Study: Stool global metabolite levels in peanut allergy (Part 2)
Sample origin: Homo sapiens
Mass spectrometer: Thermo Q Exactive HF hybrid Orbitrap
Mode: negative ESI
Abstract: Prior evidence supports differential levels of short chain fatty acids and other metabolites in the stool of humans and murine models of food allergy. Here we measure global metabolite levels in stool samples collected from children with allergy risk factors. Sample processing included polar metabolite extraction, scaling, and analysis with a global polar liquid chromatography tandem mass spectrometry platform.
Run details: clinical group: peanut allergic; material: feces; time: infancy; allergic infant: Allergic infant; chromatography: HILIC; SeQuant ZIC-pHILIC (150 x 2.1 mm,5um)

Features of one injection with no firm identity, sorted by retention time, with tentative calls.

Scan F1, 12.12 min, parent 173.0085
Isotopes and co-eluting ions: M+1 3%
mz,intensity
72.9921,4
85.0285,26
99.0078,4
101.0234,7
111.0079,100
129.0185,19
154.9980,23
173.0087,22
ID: Best ion formula, uncertain: C6H5O6-. This spectrum alone may not be enough to confirm it.

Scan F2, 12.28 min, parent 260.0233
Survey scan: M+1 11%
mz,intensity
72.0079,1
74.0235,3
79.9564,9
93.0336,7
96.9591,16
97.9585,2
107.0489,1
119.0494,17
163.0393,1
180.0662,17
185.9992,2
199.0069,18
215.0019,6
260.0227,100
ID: Mass differences fit CH3NO to 215.0019, SO3 to 180.0662.

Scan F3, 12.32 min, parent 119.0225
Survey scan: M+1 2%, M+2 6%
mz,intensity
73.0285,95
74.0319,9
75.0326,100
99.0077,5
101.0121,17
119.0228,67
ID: Mass differences fit H2O to 101.0121, CO2 to 75.0326.

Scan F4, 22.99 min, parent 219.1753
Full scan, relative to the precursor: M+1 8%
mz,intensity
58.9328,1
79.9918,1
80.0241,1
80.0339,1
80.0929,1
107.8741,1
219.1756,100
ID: Best ion formula, uncertain: C15H23O-. A better scan would help confirm this.

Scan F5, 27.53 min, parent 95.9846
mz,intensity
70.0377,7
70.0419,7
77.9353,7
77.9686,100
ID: Reads as inorganic or metal-containing ion. (p = 0.65)
